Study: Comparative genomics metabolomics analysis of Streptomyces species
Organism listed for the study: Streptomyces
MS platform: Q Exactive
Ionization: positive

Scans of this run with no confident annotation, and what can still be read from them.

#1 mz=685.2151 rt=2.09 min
85.0290	50	C4H5O2+
86.0324	7
97.0289	14	C5H5O2+
127.0391	20	C6H7O3+
128.0424	6
145.0496	31	C6H9O4+
146.0533	7
163.0602	6	C6H11O5+
275.9928	5
276.9984	5
325.1121	8	C10H22NaO10+
326.1157	8	C19H18O5+•
347.0948	54
361.1099	6
379.0307	6
379.1211	20
653.1898	18
685.2164	100	C25H42NaO20+ (precursor)
Ion C25H42NaO20+, likely [M+Na]+ of C25H42O20; structure open.

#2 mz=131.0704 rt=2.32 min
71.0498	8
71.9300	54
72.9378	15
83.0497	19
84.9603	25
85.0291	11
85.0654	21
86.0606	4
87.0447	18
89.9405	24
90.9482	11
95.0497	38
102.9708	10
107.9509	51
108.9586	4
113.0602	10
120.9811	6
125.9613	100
Ion C6H11O3+, likely [M+H]+ of C6H10O3; structure open. Some main peaks are unassigned, so the spectrum may be mixed.

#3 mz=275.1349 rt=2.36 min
70.0659	41	C4H8N+
95.0610	9	C5H7N2+ loss of C5H12N2O5
100.0399	9	C4H6NO2+ loss of C6H13N3O3
112.0874	16	C5H10N3+ loss of C5H9NO5
115.0869	7	C5H11N2O+ loss of C5H8N2O4
116.0710	11	C5H10NO2+ loss of C5H9N3O3
118.0867	10	C5H12NO2+ loss of C5H7N3O3
130.0981	5	C5H12N3O+ loss of C5H7NO4
140.0819	9	C6H10N3O+ loss of C4H9NO4
152.0711	9	C8H10NO2+ loss of C2H9N3O3
158.0926	8	C6H12N3O2+ loss of C4H7NO3
175.1192	28	C6H15N4O2+ loss of C4H4O3
197.0935	7	C9H13N2O3+ loss of CH6N2O2
198.0763	7	C9H12NO4+ loss of CH7N3O
216.0869	7	C9H14NO5+ loss of CH5N3
222.0891	5
240.0986	6	C10H14N3O4+ loss of H2O + NH3
275.1354	100	C10H19N4O5+ (precursor)
Tentatively 5-carbamimidamido-2-(3-carboxypropanoylamino)pentanoic acid, NC(N)=NCCCC(NC(=O)CCC(=O)O)C(=O)O or a related isomer (C10H18N4O5, [M+H]+). Likely class: Carboxylic acids and derivatives.

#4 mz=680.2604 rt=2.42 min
81.0341	12	C5H5O+
85.0290	28	C4H5O2+
91.0396	6	C3H7O3+
97.0289	59	C5H5O2+
99.0444	5	C5H7O2+
103.0393	3
109.0288	11	C6H5O2+
111.0444	6	C6H7O2+
113.0600	4
127.0392	100	C6H7O3+
141.0547	3
145.0496	66	C6H9O4+
163.0602	9	C6H11O5+
241.0703	11
253.0706	21	C12H13O6+
271.0815	9	C12H15O7+
289.0919	8	C12H17O8+
307.1024	28
Ion C25H46NO20+, likely [M+NH4]+ of C25H42O20; structure open.

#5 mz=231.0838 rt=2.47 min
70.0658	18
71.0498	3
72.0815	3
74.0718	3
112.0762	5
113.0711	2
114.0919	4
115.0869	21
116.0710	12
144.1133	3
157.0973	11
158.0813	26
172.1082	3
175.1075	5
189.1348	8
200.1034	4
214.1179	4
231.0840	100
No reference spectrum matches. No confident formula. Fragments with one fitting formula: 158.0813 C7H12NO3+, 157.0973 C7H13N2O2+, 115.0869 C5H11N2O+, 113.0711 C5H9N2O+, 112.0762 C6H10NO+, 74.0718 C2H8N3+, 71.0498 C4H7O+.

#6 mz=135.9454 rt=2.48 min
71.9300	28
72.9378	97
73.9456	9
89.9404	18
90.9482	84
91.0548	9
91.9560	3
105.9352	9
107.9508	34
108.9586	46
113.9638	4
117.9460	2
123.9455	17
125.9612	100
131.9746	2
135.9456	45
Reads as inorganic or metal-containing ion.

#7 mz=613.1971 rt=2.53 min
73.0291	2
81.0341	10	C5H5O+
85.0290	32	C4H5O2+
91.0396	4	C3H7O3+
97.0289	70	C5H5O2+
99.0445	4	C5H7O2+
103.0395	3
109.0287	8	C6H5O2+
127.0392	100	C6H7O3+
145.0496	70	C6H9O4+
163.0601	8	C6H11O5+
229.0708	3
241.0705	8	C11H13O6+
253.0706	11	C12H13O6+
271.0811	5
289.0908	3
307.1024	10
Tentative composition C24H37O18+.

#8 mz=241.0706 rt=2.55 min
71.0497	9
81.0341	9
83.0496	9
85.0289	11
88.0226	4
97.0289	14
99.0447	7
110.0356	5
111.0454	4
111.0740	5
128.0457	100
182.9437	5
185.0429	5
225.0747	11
Tentative composition C11H13O6+. This ion alone may not settle the call.

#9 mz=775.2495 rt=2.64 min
81.0341	10	C5H5O+
85.0291	32	C4H5O2+
91.0394	4	C3H7O3+
97.0290	70	C5H5O2+
99.0447	4	C5H7O2+
103.0400	4	C4H7O3+
109.0189	2
109.0290	9	C6H5O2+
122.9402	2
127.0393	100	C6H7O3+
145.0497	74	C6H9O4+
163.0604	6	C6H11O5+
229.0697	3
241.0709	8	C11H13O6+
253.0710	23	C12H13O6+
271.0819	8	C12H15O7+
289.0914	7
307.1024	20	C12H19O9+
Tentative composition C30H47O23+.
Ranked candidates: OCC1OC(OC2C3COC2C(O)C(OC2C(O)C(CO)OC(OC4C5COC4C(O)C(O)O5)C2O)O3)C(O)C(OC2OC3COC(C3O)C2O)C1O as [M+H]+, p=0.18; OCC1OC(OC2C3COC2C(O)C(OC2C(O)C(CO)OC(OC4C5COC4C(O)C(OC4C(O)C(O)OC(CO)C4O)O5)C2O)O3)C(O)C(O)C1O as [M+H-H2O]+, p=0.05; other, p=0.77

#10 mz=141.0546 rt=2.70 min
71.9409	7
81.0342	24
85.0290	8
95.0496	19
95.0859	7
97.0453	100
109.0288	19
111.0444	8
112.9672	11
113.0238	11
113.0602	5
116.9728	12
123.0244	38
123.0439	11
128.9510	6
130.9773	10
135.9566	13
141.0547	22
Ion C7H9O3+, likely [M+H]+ of C7H8O3; structure open. Some main peaks are unassigned, so the spectrum may be mixed.

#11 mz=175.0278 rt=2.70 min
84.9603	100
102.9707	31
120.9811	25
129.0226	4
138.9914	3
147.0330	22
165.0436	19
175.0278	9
Probably not a sample metabolite as such: calcium adduct ion, CaC5H11O4+.

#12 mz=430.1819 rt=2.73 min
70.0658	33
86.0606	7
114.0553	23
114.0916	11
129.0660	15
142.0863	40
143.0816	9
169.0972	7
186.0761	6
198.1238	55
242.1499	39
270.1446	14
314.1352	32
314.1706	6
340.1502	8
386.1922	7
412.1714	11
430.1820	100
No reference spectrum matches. No confident formula. Fragments with one fitting formula: 143.0816 C6H11N2O2+, 142.0863 C7H12NO2+, 129.0660 C5H9N2O2+, 114.0916 C6H12NO+, 114.0553 C5H8NO2+, 86.0606 C4H8NO+, 70.0658 C4H8N+. Often a marker: 70.0658 (proline immonium); isomers are possible.

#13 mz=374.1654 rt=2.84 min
73.0291	13	C3H5O2+
81.0342	14	C5H5O+
85.0291	92	C4H5O2+
97.0290	37	C5H5O2+
103.0394	13	C4H7O3+
105.0188	47	C3H5O4+
105.0551	23	C4H9O3+
109.0286	28	C6H5O2+
119.0341	45	C4H7O4+
127.0392	80	C6H7O3+
131.0340	14	C5H7O4+
141.0543	26	C7H9O3+
145.0496	63	C6H9O4+
159.0287	30	C6H7O5+
159.0656	43	C7H11O4+
177.0395	100	C6H9O6+ loss of C7H19NO5
177.0758	25	C7H13O5+ loss of C6H15NO6
195.0502	14	C6H11O7+ loss of C7H17NO4
Ion C13H28NO11+, likely [M+NH4]+ of C13H24O11; structure open.
Ranked candidates for C13H24O11 [M+NH4]+: COCC1OC(OCC2OC(O)C(O)C(O)C2O)C(O)C(O)C1O, p=0.09; COC1OC(CO)C(O)C(OC2OC(CO)C(O)C(O)C2O)C1O, p=0.05; COCC1OC(OC2OC(CO)C(O)C(O)C2O)C(O)C(O)C1O, p=0.03; other, p=0.83

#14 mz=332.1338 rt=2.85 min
85.0290	6	C4H5O2+
97.0288	2
106.0656	3
108.0812	100	C7H10N+
123.0682	2
124.0759	9	C7H10NO+
134.0601	8	C8H8NO+ loss of C6H14O7
136.0759	15	C8H10NO+ loss of C6H12O7
152.0707	72	C8H10NO2+ loss of C6H12O6
154.0867	2
170.0813	9	C8H12NO3+ loss of C6H10O5
314.1234	43
332.1340	65	C14H22NO8+ (precursor)
Tentatively Pyridoxine + O-Hex, Cc1ncc(COC2OC(CO)C(O)C(O)C2O)c(CO)c1O or a related isomer (C14H21NO8, [M+H]+). Likely class: Pyridines and derivatives.
Ranked candidates for C14H21NO8 [M+H]+: Pyridoxine + O-Hex, Cc1ncc(COC2OC(CO)C(O)C(O)C2O)c(CO)c1O, p=0.24; Cc1ncc(COCC2OC(O)C(O)C(O)C2O)c(CO)c1O, p=0.06; Cc1ncc(COC2(CO)OC(CO)C(O)C2O)c(CO)c1O, p=0.04; other, p=0.66

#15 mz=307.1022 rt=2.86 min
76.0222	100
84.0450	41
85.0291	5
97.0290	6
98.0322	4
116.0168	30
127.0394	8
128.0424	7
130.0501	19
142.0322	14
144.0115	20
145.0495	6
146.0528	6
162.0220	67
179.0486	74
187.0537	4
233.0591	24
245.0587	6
The ion is C12H19O9+. A better scan would help confirm this. Some main peaks are unassigned, so the spectrum may be mixed.

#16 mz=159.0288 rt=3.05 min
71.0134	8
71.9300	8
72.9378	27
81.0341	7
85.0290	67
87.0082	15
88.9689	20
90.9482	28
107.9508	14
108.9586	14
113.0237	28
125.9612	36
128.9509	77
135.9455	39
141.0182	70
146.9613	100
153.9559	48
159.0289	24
Ion C6H7O5+, likely [M+H]+ of C6H6O5; structure open. Some main peaks are unassigned, so the spectrum may be mixed.

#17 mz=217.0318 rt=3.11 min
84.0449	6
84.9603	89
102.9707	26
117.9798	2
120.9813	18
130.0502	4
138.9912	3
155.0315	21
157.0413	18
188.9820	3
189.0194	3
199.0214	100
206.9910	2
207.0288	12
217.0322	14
Tentative composition C6H10NaO7+. The call may need more than this one scan.

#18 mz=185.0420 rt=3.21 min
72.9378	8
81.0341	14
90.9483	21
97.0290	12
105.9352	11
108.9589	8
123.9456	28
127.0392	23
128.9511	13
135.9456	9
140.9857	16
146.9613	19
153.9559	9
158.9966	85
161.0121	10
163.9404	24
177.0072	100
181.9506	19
The ion is C6H10NaO5+. This ion alone may not settle the call. Some main peaks are unassigned, so the spectrum may be mixed.

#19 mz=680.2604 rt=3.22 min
81.0341	11	C5H5O+
85.0290	28	C4H5O2+
91.0395	6	C3H7O3+
97.0289	62	C5H5O2+
99.0445	4	C5H7O2+
103.0393	4
109.0288	10	C6H5O2+
111.0444	4
127.0391	100	C6H7O3+
145.0496	71	C6H9O4+
163.0601	10	C6H11O5+
173.0442	3
229.0709	4
241.0706	10	C11H13O6+
253.0706	21	C12H13O6+
271.0809	9
289.0913	8
307.1022	32
Ion C25H46NO20+, likely [M+NH4]+ of C25H42O20; structure open.

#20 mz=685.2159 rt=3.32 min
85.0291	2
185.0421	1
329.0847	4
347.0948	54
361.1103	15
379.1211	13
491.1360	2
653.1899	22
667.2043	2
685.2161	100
Ion C25H42NaO20+, likely [M+Na]+ of C25H42O20; structure open.

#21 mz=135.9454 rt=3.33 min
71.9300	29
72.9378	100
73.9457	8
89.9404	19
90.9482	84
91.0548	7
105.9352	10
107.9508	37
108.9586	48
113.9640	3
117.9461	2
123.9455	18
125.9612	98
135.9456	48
Reads as inorganic or metal-containing ion.

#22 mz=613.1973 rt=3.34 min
81.0341	10	C5H5O+
85.0290	32	C4H5O2+
91.0396	5	C3H7O3+
97.0289	69	C5H5O2+
99.0446	4
103.0393	3
109.0287	8	C6H5O2+
127.0391	100	C6H7O3+
145.0496	74	C6H9O4+
163.0602	8	C6H11O5+
229.0704	3
241.0705	7	C11H13O6+
253.0706	13	C12H13O6+
271.0811	4
289.0916	4
307.1024	11	C12H19O9+
Tentative composition C24H37O18+.

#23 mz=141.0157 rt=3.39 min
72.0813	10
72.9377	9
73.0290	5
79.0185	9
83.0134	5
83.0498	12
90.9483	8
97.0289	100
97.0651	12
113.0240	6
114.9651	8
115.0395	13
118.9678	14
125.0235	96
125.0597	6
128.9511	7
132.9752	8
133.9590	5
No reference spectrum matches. No confident formula. Fragments with one fitting formula: 73.0290 C3H5O2+.

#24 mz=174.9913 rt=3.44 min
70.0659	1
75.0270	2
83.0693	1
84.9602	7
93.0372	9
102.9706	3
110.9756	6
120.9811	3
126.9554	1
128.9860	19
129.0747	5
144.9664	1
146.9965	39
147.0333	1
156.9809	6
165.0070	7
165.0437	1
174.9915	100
Probably not a sample metabolite as such: calcium adduct ion, CaC4H7O5+.

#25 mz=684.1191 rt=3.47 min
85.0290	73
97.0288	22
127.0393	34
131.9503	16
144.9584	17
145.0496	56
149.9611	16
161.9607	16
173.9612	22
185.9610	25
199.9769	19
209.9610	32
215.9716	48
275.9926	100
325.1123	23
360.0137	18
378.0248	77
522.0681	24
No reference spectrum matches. No confident formula. Losses from the precursor: C6H10O5 to 522.0681, C12H20O10 to 360.0137. Fragments with one fitting formula: 127.0393 C6H7O3+, 97.0288 C5H5O2+, 85.0290 C4H5O2+.
